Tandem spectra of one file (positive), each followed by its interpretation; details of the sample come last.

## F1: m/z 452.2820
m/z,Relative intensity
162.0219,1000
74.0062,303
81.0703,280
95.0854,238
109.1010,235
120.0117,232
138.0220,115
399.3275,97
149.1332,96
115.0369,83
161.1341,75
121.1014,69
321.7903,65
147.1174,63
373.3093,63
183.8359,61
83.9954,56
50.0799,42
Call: Tentative composition C25H42NO4S+. (p = 0.74). RT 400 s.
Chance of each structure for C25H41NO4S [M+H]+: CC(=O)NC(CS(=O)CC=C(C)CCC=C(C)CCC=C(C)CCC=C(C)C)C(=O)O 52%; something else 48%
Peaks: 373.3093 C25H41O2+ (loss of HNO2S); 162.0219 C5H8NO3S+; 149.1332 C11H17+; 147.1174 C11H15+; 138.0220 C3H8NO3S+; 121.1014 C9H13+; 120.0117 C3H6NO2S+; 109.1010 C8H13+; 95.0854 C7H11+; 81.0703 C6H9+; 74.0062 C2H4NS+

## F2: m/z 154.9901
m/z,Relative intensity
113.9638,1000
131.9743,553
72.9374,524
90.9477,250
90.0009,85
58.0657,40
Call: Likely inorganic or metal-containing ion. (p = 0.80). RT 400 s.

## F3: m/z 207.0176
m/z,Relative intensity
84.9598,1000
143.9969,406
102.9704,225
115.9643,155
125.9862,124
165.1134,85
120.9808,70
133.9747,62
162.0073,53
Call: Likely inorganic or metal-containing ion. (p = 0.80). RT 395 s.

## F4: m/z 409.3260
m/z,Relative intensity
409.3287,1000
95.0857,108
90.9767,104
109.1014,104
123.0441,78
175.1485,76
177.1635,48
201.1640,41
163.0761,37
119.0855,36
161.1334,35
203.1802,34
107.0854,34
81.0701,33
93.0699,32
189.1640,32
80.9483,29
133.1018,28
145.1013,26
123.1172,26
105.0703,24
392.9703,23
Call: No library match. Formula: undetermined. By mass alone: 145.1013 C11H13+, 133.1018 C10H13+, 123.1172 C9H15+, 123.0441 C7H7O2+, 119.0855 C9H11+, 109.1014 C8H13+, 107.0854 C8H11+, 105.0703 C8H9+, 95.0857 C7H11+, 93.0699 C7H9+, 81.0701 C6H9+. RT 395 s.

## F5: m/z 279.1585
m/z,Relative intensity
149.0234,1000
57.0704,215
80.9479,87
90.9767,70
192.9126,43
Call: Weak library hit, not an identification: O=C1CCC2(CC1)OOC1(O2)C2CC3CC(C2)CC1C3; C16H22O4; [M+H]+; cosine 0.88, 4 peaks. Ranked ion formulas (unconfirmed): C16H23O4+ (score 0.70, explains 50%). The first would be C16H22O4 as [M+H]+. Assuming C16H23O4+: assigned ions: 149.0234 C8H5O3+, 57.0704 C4H9+. RT 401 s.

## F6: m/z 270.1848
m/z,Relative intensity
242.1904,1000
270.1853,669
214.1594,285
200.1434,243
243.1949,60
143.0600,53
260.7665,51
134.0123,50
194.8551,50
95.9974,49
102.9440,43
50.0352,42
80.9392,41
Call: Likely formula C18H23NO ([M+H]+, ion C18H24NO+). (p = 0.79). RT 402 s.
Peaks: 270.1853 C18H24NO+ (precursor); 242.1904 C17H24N+ (loss of CO); 214.1594 C15H20N+ (loss of C3H4O); 200.1434 C14H18N+ (loss of C4H6O)

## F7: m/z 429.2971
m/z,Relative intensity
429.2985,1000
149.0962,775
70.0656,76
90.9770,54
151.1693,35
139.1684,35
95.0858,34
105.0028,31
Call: Tentative composition C25H42NaO4+. (p = 0.67). RT 401 s.
Peaks: 429.2985 C25H42NaO4+ (precursor); 149.0962 C10H13O+; 95.0858 C7H11+

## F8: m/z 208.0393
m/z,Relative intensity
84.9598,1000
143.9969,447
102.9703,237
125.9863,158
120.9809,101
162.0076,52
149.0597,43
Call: Reads as calcium adduct ion (CaC7H10N3O2+). (p = 0.80). RT 398 s.
